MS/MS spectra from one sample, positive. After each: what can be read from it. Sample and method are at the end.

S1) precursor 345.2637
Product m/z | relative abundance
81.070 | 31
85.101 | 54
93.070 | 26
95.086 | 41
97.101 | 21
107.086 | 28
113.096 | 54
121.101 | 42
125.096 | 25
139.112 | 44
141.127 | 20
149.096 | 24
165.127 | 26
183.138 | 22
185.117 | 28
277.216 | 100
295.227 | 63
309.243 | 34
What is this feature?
Tentatively the lipid FA 18:1;O3 methyl ester (C19H36O5, [M+H]+). Retention time: 9.7 min.
Annotated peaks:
  m/z 81.070 C6H9+
  m/z 85.101 C6H13+
  m/z 93.070 C7H9+
  m/z 95.086 C7H11+
  m/z 97.101 C7H13+
  m/z 107.086 C8H11+
  m/z 113.096 C7H13O+
  m/z 121.101 C9H13+
  m/z 125.096 C8H13O+
  m/z 139.112 C9H15O+
  m/z 141.127 C9H17O+
  m/z 149.096 C10H13O+
  m/z 165.127 C11H17O+
  m/z 183.138 C11H19O2+
  m/z 185.117 C10H17O3+
  m/z 277.216 C18H29O2+ loss of CH8O3
  m/z 295.227 C18H31O3+ loss of CH6O2
  m/z 309.243 C19H33O3+ loss of 2 H2O

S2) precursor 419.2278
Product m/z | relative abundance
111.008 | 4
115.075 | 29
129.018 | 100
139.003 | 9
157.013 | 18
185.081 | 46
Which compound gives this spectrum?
Tentatively CCCCOC(=O)COC(=O)CC(O)(CC(=O)OCCCC)C(=O)OCCCC or a related isomer (C20H34O9, [M+H]+). Class: Carboxylic acids and derivatives. Retention time: 10.0 min.
Annotated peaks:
  m/z 111.008 C5H3O3+
  m/z 115.075 C6H11O2+
  m/z 129.018 C5H5O4+
  m/z 157.013 C6H5O5+
  m/z 185.081 C9H13O4+

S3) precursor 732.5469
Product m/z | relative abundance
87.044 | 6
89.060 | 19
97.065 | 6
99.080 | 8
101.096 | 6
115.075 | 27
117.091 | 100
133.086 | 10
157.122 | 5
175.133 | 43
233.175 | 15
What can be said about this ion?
Tentatively PPG (12), CC(O)COC(C)COC(C)COC(C)COC(C)COC(C)COC(C)COC(C)COC(C)COC(C)COC(C)COC(C)CO (C36H74O13, [M+NH4]+). Class: Organooxygen compounds. Retention time: 10.0 min.
Candidates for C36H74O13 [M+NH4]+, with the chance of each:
  PPG (12), CC(O)COC(C)COC(C)COC(C)COC(C)COC(C)COC(C)COC(C)COC(C)COC(C)COC(C)COC(C)CO, p=0.68
  OCCCOCCCOCCCOCCCOCCCOCCCOCCCOCCCOCCCOCCCOCCCOCCCO, p=0.05
  something else, p=0.27
Annotated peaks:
  m/z 87.044 C4H7O2+
  m/z 89.060 C4H9O2+
  m/z 97.065 C6H9O+
  m/z 99.080 C6H11O+
  m/z 101.096 C6H13O+
  m/z 115.075 C6H11O2+
  m/z 117.091 C6H13O2+
  m/z 133.086 C6H13O3+
  m/z 157.122 C9H17O2+
  m/z 175.133 C9H19O3+
  m/z 233.175 C12H25O4+

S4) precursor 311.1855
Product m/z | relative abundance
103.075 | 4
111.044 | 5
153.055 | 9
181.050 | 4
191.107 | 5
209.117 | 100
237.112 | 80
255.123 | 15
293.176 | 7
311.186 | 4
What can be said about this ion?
C17H27O5+; most likely C17H26O5 as [M+H]+. No structure assigned. Retention time: 9.4 min.
Annotated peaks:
  m/z 103.075 C5H11O2+
  m/z 111.044 C6H7O2+
  m/z 153.055 C8H9O3+
  m/z 181.050 C9H9O4+
  m/z 191.107 C12H15O2+
  m/z 209.117 C12H17O3+
  m/z 237.112 C13H17O4+ loss of C4H10O
  m/z 255.123 C13H19O5+ loss of C4H8
  m/z 293.176 C17H25O4+ loss of H2O
  m/z 311.186 C17H27O5+ precursor

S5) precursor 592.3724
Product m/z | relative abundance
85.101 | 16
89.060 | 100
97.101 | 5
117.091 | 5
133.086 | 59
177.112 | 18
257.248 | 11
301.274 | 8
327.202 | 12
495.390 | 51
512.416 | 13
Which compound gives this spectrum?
Tentatively CCCCCCCCCCCCOCCOCCOCCOCCOCCOCCOCCOS(=O)(=O)O or a related isomer (C26H54O11S, [M+NH4]+). Retention time: 9.8 min.
Candidates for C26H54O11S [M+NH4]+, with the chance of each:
  CCCCCCCCCCCCOCCOCCOCCOCCOCCOCCOCCOS(=O)(=O)O, p=0.57
  something else, p=0.43
Annotated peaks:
  m/z 85.101 C6H13+
  m/z 89.060 C4H9O2+
  m/z 97.101 C7H13+
  m/z 117.091 C6H13O2+
  m/z 133.086 C6H13O3+
  m/z 177.112 C8H17O4+
  m/z 257.248 C16H33O2+
  m/z 301.274 C18H37O3+
  m/z 327.202 C14H31O8+
  m/z 495.390 C26H55O8+ loss of H3NO3S

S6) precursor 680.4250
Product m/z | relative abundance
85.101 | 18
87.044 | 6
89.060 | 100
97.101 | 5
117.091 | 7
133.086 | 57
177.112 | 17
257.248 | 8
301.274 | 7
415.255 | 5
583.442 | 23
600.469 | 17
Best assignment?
Tentatively CCCCCCCCCCCCOCCOCCOCCOCCOCCOCCOCCOCCOCCOS(=O)(=O)O or a related isomer (C30H62O13S, [M+NH4]+). Retention time: 10.1 min.
Candidates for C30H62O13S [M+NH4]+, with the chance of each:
  CCCCCCCCCCCCOCCOCCOCCOCCOCCOCCOCCOCCOCCOS(=O)(=O)O, p=0.54
  something else, p=0.46
Annotated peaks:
  m/z 85.101 C6H13+
  m/z 87.044 C4H7O2+
  m/z 89.060 C4H9O2+
  m/z 97.101 C7H13+
  m/z 117.091 C6H13O2+
  m/z 133.086 C6H13O3+
  m/z 177.112 C8H17O4+
  m/z 257.248 C16H33O2+
  m/z 301.274 C18H37O3+
  m/z 415.255 C18H39O10+
  m/z 583.442 C30H63O10+ loss of H3NO3S

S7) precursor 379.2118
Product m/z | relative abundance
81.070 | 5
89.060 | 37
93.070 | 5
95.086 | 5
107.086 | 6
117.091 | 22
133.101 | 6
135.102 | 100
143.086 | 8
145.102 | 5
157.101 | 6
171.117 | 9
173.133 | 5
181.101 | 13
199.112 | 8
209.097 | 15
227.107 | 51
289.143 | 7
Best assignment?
C21H31O6+; most likely C21H30O6 as [M+H]+. No structure assigned. Retention time: 9.7 min.
Annotated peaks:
  m/z 81.070 C6H9+
  m/z 93.070 C7H9+
  m/z 95.086 C7H11+
  m/z 107.086 C8H11+
  m/z 117.091 C6H13O2+
  m/z 133.101 C10H13+
  m/z 135.102 C6H15O3+
  m/z 143.086 C11H11+
  m/z 145.102 C11H13+
  m/z 157.101 C12H13+
  m/z 171.117 C13H15+
  m/z 173.133 C13H17+
  m/z 181.101 C14H13+
  m/z 199.112 C14H15O+
  m/z 289.143 C17H21O4+ loss of C4H10O2

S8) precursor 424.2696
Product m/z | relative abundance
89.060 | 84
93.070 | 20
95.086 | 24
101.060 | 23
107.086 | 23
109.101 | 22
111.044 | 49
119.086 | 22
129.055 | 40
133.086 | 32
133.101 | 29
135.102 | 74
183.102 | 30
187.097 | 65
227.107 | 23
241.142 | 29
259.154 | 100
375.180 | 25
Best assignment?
C23H38NO6+; most likely C23H34O6 as [M+NH4]+. No structure assigned. Retention time: 9.7 min.
Annotated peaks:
  m/z 93.070 C7H9+
  m/z 95.086 C7H11+
  m/z 101.060 C5H9O2+
  m/z 107.086 C8H11+
  m/z 109.101 C8H13+
  m/z 111.044 C6H7O2+
  m/z 119.086 C9H11+
  m/z 129.055 C6H9O3+
  m/z 133.101 C10H13+
  m/z 135.102 C6H15O3+
  m/z 183.102 C10H15O3+
  m/z 187.097 C9H15O4+
  m/z 227.107 C15H15O2+
  m/z 259.154 C13H23O5+

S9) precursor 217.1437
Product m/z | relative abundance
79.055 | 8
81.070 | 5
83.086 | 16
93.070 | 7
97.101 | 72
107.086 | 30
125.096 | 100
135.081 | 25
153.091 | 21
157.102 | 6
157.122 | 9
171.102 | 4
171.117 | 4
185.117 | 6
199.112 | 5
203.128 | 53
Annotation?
Likely Dimethyl azelate, COC(=O)CCCCCCCC(=O)OC (C11H20O4, [M+H]+). Class: Fatty Acyls. Retention time: 9.4 min.
Candidates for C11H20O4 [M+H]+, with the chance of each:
  Dimethyl azelate, COC(=O)CCCCCCCC(=O)OC, p=0.71
  10-Methoxy-10-oxodecanoic acid, COC(=O)CCCCCCCCC(=O)O, p=0.04
  something else, p=0.25
Annotated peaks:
  m/z 79.055 C6H7+
  m/z 81.070 C6H9+
  m/z 83.086 C6H11+
  m/z 93.070 C7H9+
  m/z 97.101 C7H13+
  m/z 107.086 C8H11+
  m/z 125.096 C8H13O+ loss of C3H8O3
  m/z 135.081 C9H11O+ loss of C2H10O3
  m/z 153.091 C9H13O2+ loss of C2H8O2
  m/z 157.122 C9H17O2+ loss of C2H4O2
  m/z 171.102 C9H15O3+ loss of C2H6O
  m/z 185.117 C10H17O3+ loss of CH4O
  m/z 203.128 C10H19O4+ loss of CH2

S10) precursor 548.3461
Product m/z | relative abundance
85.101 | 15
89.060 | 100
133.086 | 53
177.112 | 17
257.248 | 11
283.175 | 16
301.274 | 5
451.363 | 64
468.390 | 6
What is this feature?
Tentatively CCCCCCCCCCCCOCCOCCOCCOCCOCCOCCOS(=O)(=O)O or a related isomer (C24H50O10S, [M+NH4]+). Class: Organic sulfuric acids and derivatives. Retention time: 9.8 min.
Candidates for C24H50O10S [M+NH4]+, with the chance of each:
  CCCCCCCCCCCCOCCOCCOCCOCCOCCOCCOS(=O)(=O)O, p=0.70
  something else, p=0.30
Annotated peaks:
  m/z 85.101 C6H13+
  m/z 89.060 C4H9O2+
  m/z 133.086 C6H13O3+
  m/z 177.112 C8H17O4+
  m/z 257.248 C16H33O2+
  m/z 283.175 C12H27O7+
  m/z 301.274 C18H37O3+
  m/z 451.363 C24H51O7+ loss of H3NO3S

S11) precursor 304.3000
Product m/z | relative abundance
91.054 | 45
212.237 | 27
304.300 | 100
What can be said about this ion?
[M]+ of C21H38N: Benzododecinium, CCCCCCCCCCCC[N+](C)(C)Cc1ccccc1, or an isomer much like it. Retention time: 9.8 min.
Candidates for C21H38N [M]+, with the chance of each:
  Benzododecinium, CCCCCCCCCCCC[N+](C)(C)Cc1ccccc1, p=0.97
  something else, p=0.03
Annotated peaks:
  m/z 91.054 C7H7+
  m/z 212.237 C14H30N+ loss of C7H8
  m/z 304.300 C21H38N+ precursor

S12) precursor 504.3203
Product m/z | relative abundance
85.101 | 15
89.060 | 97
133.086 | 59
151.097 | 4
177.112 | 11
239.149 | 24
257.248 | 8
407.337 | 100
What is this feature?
Likely C12-alkyl-5-ethoxy-sulfate, CCCCCCCCCCCCOCCOCCOCCOCCOCCOS(=O)(=O)O or a close isomer (C22H46O9S, [M+NH4]+). Class: Organic sulfuric acids and derivatives. Retention time: 9.6 min.
Candidates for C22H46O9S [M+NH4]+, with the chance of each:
  C12-alkyl-5-ethoxy-sulfate, CCCCCCCCCCCCOCCOCCOCCOCCOCCOS(=O)(=O)O, p=0.74
  something else, p=0.26
Annotated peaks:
  m/z 85.101 C6H13+
  m/z 89.060 C4H9O2+
  m/z 133.086 C6H13O3+
  m/z 151.097 C6H15O4+
  m/z 177.112 C8H17O4+
  m/z 239.149 C10H23O6+
  m/z 257.248 C16H33O2+
  m/z 407.337 C22H47O6+ loss of H3NO3S

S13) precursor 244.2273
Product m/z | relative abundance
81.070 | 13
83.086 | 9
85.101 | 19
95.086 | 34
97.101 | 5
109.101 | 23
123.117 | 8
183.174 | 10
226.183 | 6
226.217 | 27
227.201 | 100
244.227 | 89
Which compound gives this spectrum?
Tentatively N-lauroylethanolamine, CCCCCCCCCCCC(=O)NCCO or a related isomer (C14H29NO2, [M+H]+). Retention time: 9.9 min.
Candidates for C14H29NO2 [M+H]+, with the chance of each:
  N-lauroylethanolamine, CCCCCCCCCCCC(=O)NCCO, p=0.51
  N-(3-hydroxypropyl)undecanamide, CCCCCCCCCCC(=O)NCCCO, p=0.11
  2-aminoethyl dodecanoate, CCCCCCCCCCCC(=O)OCCN, p=0.05
  something else, p=0.33
Annotated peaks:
  m/z 81.070 C6H9+
  m/z 83.086 C6H11+
  m/z 85.101 C6H13+
  m/z 95.086 C7H11+
  m/z 97.101 C7H13+
  m/z 109.101 C8H13+
  m/z 123.117 C9H15+
  m/z 183.174 C12H23O+ loss of C2H7NO
  m/z 226.217 C14H28NO+ loss of H2O
  m/z 227.201 C14H27O2+ loss of NH3
  m/z 244.227 C14H30NO2+ precursor

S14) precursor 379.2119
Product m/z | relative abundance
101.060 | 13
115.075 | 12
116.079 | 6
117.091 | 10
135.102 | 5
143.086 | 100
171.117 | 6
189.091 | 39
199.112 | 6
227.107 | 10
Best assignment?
C21H31O6+; most likely C21H30O6 as [M+H]+. No structure assigned. Retention time: 9.2 min.
Annotated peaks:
  m/z 101.060 C5H9O2+
  m/z 115.075 C6H11O2+
  m/z 117.091 C6H13O2+
  m/z 135.102 C6H15O3+
  m/z 143.086 C11H11+
  m/z 171.117 C13H15+
  m/z 189.091 C12H13O2+
  m/z 199.112 C14H15O+

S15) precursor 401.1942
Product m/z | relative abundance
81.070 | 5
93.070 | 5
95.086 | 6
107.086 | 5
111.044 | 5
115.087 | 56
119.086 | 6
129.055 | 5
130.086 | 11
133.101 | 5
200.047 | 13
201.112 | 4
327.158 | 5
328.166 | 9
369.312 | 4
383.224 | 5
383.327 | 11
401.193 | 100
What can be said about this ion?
Tentative composition C21H30NaO6+. Another ion of the same compound would help confirm this. Retention time: 9.5 min.

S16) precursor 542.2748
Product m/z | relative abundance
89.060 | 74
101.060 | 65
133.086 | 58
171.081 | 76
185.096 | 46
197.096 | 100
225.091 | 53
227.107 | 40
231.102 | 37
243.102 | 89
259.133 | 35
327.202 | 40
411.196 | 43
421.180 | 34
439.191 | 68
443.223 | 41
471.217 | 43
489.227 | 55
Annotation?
Tentative composition C30H40NO8+. Retention time: 9.6 min.
Annotated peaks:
  m/z 101.060 C5H9O2+
  m/z 171.081 C12H11O+
  m/z 185.096 C13H13O+
  m/z 197.096 C14H13O+
  m/z 225.091 C15H13O2+
  m/z 227.107 C15H15O2+
  m/z 231.102 C14H15O3+
  m/z 243.102 C15H15O3+
  m/z 259.133 C16H19O3+
  m/z 327.202 C14H31O8+
  m/z 411.196 C28H27O3+
  m/z 439.191 C29H27O4+
  m/z 443.223 C29H31O4+ loss of CH9NO4
  m/z 471.217 C30H31O5+ loss of H9NO3
  m/z 489.227 C30H33O6+ loss of 2 H2O + NH3

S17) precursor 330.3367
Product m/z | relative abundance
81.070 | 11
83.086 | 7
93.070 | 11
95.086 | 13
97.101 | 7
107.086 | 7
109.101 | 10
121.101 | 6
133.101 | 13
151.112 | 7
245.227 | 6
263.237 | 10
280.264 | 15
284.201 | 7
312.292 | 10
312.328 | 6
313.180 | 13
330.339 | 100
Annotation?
Tentative composition C20H44NO2+. A better scan would help confirm this. Retention time: 10.0 min.

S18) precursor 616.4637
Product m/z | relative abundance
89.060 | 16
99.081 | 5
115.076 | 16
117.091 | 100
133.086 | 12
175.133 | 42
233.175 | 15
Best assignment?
Likely PPG (10), CC(O)COC(C)COC(C)COC(C)COC(C)COC(C)COC(C)COC(C)COC(C)COC(C)CO or a close isomer (C30H62O11, [M+NH4]+). Retention time: 9.2 min.
Candidates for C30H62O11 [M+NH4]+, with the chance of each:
  PPG (10), CC(O)COC(C)COC(C)COC(C)COC(C)COC(C)COC(C)COC(C)COC(C)COC(C)CO, p=0.47
  CC(O)COC(C)COC(C)COC(C)COC(C)COCC(C)OCC(C)OCC(C)OCC(C)OCC(C)O, p=0.05
  something else, p=0.48
Annotated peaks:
  m/z 89.060 C4H9O2+
  m/z 99.081 C6H11O+
  m/z 115.076 C6H11O2+
  m/z 117.091 C6H13O2+
  m/z 133.086 C6H13O3+
  m/z 175.133 C9H19O3+
  m/z 233.175 C12H25O4+

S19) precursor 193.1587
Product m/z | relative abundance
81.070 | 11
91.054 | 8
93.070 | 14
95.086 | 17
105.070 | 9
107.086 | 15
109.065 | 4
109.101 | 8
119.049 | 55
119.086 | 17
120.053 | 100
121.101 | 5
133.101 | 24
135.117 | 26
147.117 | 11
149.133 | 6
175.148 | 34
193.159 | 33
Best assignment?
Composition C13H21O+; not identified further. May be an in-source fragment. Retention time: 9.4 min.
Annotated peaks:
  m/z 81.070 C6H9+
  m/z 91.054 C7H7+
  m/z 93.070 C7H9+
  m/z 95.086 C7H11+ loss of C6H10O
  m/z 105.070 C8H9+ loss of C5H12O
  m/z 107.086 C8H11+ loss of C5H10O
  m/z 109.065 C7H9O+ loss of C6H12
  m/z 109.101 C8H13+ loss of C5H8O
  m/z 119.086 C9H11+ loss of C4H10O
  m/z 121.101 C9H13+ loss of C4H8O
  m/z 133.101 C10H13+ loss of C3H8O
  m/z 135.117 C10H15+ loss of C3H6O
  m/z 147.117 C11H15+ loss of C2H6O
  m/z 149.133 C11H17+ loss of C2H4O
  m/z 175.148 C13H19+ loss of H2O
  m/z 193.159 C13H21O+ precursor

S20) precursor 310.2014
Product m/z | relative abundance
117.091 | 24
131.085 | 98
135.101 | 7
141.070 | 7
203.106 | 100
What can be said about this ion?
C17H28NO4+; most likely C17H24O4 as [M+NH4]+. No structure assigned. Retention time: 9.9 min.
Annotated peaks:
  m/z 117.091 C6H13O2+
  m/z 131.085 C10H11+
  m/z 135.101 C6H15O3+
  m/z 141.070 C11H9+

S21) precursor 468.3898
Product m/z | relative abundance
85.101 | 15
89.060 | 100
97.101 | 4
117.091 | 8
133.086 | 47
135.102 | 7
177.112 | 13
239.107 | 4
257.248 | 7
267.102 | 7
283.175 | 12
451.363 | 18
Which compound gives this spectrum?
C24H54NO7+; most likely C24H50O7 as [M+NH4]+. No structure assigned. Retention time: 9.8 min.
Candidates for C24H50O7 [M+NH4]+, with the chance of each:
  Hexaethylene glycol monododecyl ether, CCCCCCCCCCCCOCCOCCOCCOCCOCCOCCO, p=0.38
  CCCCCCCCCCC(C)OCCOCCOCCOCCOCCOCCO (in silico), p=0.05
  something else, p=0.57
Annotated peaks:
  m/z 85.101 C6H13+
  m/z 97.101 C7H13+
  m/z 117.091 C6H13O2+
  m/z 135.102 C6H15O3+
  m/z 257.248 C16H33O2+
  m/z 283.175 C12H27O7+
  m/z 451.363 C24H51O7+ loss of NH3

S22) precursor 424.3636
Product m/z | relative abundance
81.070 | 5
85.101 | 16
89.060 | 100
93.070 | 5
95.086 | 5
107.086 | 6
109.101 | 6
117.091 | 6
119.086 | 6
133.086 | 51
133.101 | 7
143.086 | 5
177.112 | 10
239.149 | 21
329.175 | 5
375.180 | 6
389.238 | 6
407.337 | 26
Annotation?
Likely Laureth-5, CCCCCCCCCCCCOCCOCCOCCOCCOCCO or a close isomer (C22H46O6, [M+NH4]+). Retention time: 9.6 min.
Candidates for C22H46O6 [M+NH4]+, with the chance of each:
  Laureth-5, CCCCCCCCCCCCOCCOCCOCCOCCOCCO, p=0.77
  something else, p=0.23
Annotated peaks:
  m/z 81.070 C6H9+
  m/z 85.101 C6H13+
  m/z 93.070 C7H9+
  m/z 95.086 C7H11+
  m/z 107.086 C8H11+
  m/z 109.101 C8H13+
  m/z 117.091 C6H13O2+
  m/z 119.086 C9H11+
  m/z 133.101 C10H13+
  m/z 143.086 C11H11+
  m/z 239.149 C10H23O6+
  m/z 407.337 C22H47O6+ loss of NH3

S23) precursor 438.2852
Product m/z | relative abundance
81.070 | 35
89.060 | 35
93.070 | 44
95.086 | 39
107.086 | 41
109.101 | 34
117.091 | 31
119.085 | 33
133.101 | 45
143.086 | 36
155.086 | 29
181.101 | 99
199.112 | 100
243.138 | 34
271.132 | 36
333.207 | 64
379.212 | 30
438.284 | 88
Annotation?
C24H40NO6+; most likely C24H36O6 as [M+NH4]+. No structure assigned. Retention time: 10.2 min.
Annotated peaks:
  m/z 81.070 C6H9+
  m/z 93.070 C7H9+
  m/z 95.086 C7H11+
  m/z 107.086 C8H11+
  m/z 109.101 C8H13+
  m/z 117.091 C6H13O2+
  m/z 119.085 C9H11+
  m/z 133.101 C10H13+
  m/z 143.086 C11H11+
  m/z 155.086 C12H11+
  m/z 181.101 C14H13+
  m/z 199.112 C14H15O+
  m/z 333.207 C20H29O4+
  m/z 379.212 C21H31O6+ loss of C3H9N
  m/z 438.284 C24H40NO6+ precursor

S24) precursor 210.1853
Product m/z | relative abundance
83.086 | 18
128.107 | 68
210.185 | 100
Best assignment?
C13H24NO+; most likely C13H23NO as [M+H]+. No structure assigned. Retention time: 9.9 min.
Candidates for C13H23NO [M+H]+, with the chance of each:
  N,N-dicyclohexylformamide, O=CN(C1CCCCC1)C1CCCCC1, p=0.40
  N-cyclohexylcyclohexanecarboxamide, O=C(NC1CCCCC1)C1CCCCC1, p=0.07
  something else, p=0.53
Annotated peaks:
  m/z 83.086 C6H11+
  m/z 128.107 C7H14NO+ loss of C6H10
  m/z 210.185 C13H24NO+ precursor

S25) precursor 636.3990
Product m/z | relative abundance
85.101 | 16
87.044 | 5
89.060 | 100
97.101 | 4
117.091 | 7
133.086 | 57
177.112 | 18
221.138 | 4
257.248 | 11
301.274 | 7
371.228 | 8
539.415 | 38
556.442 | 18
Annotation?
Likely CCCCCCCCCCCCOCCOCCOCCOCCOCCOCCOCCOCCOS(=O)(=O)O or a close isomer (C28H58O12S, [M+NH4]+). Class: Organic sulfuric acids and derivatives. Retention time: 9.9 min.
Candidates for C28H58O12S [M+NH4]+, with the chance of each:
  CCCCCCCCCCCCOCCOCCOCCOCCOCCOCCOCCOCCOS(=O)(=O)O, p=0.72
  something else, p=0.28
Annotated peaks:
  m/z 85.101 C6H13+
  m/z 87.044 C4H7O2+
  m/z 89.060 C4H9O2+
  m/z 97.101 C7H13+
  m/z 117.091 C6H13O2+
  m/z 133.086 C6H13O3+
  m/z 177.112 C8H17O4+
  m/z 221.138 C10H21O5+
  m/z 257.248 C16H33O2+
  m/z 301.274 C18H37O3+
  m/z 371.228 C16H35O9+
  m/z 539.415 C28H59O9+ loss of H3NO3S

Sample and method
Source given for the study: environmental samples
MS platform: Q Exactive
Preparation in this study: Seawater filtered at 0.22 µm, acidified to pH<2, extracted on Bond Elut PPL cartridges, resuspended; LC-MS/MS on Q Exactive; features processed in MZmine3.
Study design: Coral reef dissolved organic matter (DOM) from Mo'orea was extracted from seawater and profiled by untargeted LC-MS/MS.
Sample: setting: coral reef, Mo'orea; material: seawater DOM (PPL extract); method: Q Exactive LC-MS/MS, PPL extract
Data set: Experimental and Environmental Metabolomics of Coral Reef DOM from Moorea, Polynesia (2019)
